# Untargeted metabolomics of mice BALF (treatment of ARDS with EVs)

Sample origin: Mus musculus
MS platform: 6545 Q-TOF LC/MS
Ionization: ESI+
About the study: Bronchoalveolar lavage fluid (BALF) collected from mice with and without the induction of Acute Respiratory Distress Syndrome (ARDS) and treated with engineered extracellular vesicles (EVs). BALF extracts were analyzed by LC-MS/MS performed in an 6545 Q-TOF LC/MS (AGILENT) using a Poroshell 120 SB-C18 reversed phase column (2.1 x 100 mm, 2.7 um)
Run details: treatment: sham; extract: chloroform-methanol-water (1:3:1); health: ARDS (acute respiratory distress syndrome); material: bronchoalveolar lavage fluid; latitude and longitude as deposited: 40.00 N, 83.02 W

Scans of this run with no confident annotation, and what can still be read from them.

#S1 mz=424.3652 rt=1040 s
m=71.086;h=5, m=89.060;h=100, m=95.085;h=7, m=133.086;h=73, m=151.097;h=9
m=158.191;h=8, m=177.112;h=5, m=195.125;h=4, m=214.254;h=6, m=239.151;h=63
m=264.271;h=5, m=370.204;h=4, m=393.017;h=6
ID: Likely Laureth-5, CCCCCCCCCCCCOCCOCCOCCOCCOCCO or a close isomer (C22H46O6, [M+NH4]+). Likely class: Organooxygen compounds.
Possible structures for C22H46O6 [M+NH4]+ (probability): Laureth-5, CCCCCCCCCCCCOCCOCCOCCOCCOCCO, p=0.47; CCCCCCCCCCC(C)OCCOCCOCCOCCOCCO, p=0.17; CCCCCCCCCC(CC)OCCOCCOCCOCCOCCO, p=0.09; CCCCCCCC(CCCC)OCCOCCOCCOCCOCCO, p=0.04; none of these, p=0.23
Fragment ions: 239.151: C10H23O6+; 214.254: C14H32N+; 158.191: C10H24N+; 151.097: C6H15O4+; 71.086: C5H11+

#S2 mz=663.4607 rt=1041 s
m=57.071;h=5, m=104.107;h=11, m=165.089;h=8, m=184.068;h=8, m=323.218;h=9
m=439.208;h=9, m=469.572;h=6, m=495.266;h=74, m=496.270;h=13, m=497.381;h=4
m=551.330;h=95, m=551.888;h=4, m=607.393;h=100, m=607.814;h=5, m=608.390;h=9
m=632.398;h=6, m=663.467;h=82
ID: Formula: undetermined. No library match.

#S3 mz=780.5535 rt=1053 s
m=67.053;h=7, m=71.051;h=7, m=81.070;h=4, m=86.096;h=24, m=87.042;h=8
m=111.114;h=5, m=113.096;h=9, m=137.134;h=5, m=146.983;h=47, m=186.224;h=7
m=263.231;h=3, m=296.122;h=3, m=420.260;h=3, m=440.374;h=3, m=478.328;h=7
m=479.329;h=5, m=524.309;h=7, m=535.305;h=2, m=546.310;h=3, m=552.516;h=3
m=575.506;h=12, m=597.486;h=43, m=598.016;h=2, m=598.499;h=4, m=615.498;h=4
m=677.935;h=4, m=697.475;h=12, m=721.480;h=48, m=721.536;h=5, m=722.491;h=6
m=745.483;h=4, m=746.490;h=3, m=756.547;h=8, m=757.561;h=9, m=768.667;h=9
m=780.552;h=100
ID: Probably PC 34:2, C42H80NO8P, as [M+Na]+.
Fragment ions: 780.552: precursor; 757.561: C42H80NO8P+•; 722.491: C39H72NaO8P+•; 721.480: C39H71NaO8P+ (loss of C3H9N); 697.475: C37H71NaO8P+ (loss of C5H9N); 524.309: C26H48NNaO6P+; 146.983: C2H5NaO4P+; 137.134: C10H17+; 113.096: C7H13O+; 86.096: C5H12N+; 81.070: C6H9+

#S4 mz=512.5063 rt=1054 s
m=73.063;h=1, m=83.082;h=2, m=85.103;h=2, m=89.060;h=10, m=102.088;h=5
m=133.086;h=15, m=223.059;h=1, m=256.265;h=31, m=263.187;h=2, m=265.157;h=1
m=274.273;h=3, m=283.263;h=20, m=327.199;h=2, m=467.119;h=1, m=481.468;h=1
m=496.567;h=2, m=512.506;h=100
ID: Tentative composition C32H66NO3+. A better scan would help confirm this.
Fragment ions: 512.506: precursor; 283.263: C18H35O2+; 256.265: C16H34NO+

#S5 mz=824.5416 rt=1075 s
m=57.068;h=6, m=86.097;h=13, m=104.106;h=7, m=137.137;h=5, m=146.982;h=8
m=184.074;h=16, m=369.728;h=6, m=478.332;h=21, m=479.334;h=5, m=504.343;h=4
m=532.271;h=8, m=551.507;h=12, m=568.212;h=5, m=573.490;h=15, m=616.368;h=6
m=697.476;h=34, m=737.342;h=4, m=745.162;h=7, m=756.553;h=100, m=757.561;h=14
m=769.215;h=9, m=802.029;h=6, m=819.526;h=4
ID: Formula: undetermined. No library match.

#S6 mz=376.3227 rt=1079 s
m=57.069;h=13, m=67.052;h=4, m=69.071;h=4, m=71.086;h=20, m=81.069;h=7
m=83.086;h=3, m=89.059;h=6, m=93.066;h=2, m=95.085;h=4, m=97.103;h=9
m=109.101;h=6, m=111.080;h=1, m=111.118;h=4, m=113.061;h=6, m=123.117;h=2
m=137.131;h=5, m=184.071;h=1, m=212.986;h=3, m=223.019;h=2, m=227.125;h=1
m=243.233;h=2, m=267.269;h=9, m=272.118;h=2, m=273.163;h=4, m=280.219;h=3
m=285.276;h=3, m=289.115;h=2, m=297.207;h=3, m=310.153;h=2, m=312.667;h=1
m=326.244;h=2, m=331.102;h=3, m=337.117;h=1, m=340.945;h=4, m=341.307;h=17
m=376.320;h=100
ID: Tentative composition C24H42NO2+.
Fragment ions: 376.320: precursor; 341.307: C24H39N+•; 280.219: C21H28+•; 267.269: C18H35O+; 243.233: C15H31O2+; 123.117: C9H15+; 113.061: C6H9O2+; 111.118: C8H15+; 111.080: C7H11O+; 109.101: C8H13+; 95.085: C7H11+; 83.086: C6H11+; 81.069: C6H9+; 71.086: C5H11+; 69.071: C5H9+; 57.069: C4H9+

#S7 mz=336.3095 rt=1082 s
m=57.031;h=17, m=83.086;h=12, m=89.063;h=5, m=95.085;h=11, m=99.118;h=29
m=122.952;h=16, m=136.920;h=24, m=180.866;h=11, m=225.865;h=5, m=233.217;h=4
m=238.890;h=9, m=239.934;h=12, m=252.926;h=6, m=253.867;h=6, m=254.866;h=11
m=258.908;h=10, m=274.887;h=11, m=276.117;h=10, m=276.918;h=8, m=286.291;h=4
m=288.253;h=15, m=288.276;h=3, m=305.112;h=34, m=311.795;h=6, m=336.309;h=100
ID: Formula: undetermined. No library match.

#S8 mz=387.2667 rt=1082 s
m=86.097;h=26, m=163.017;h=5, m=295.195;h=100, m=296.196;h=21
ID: Ranked ion formulas (unconfirmed): C23H35N2O3+ (59% of fragment height). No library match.
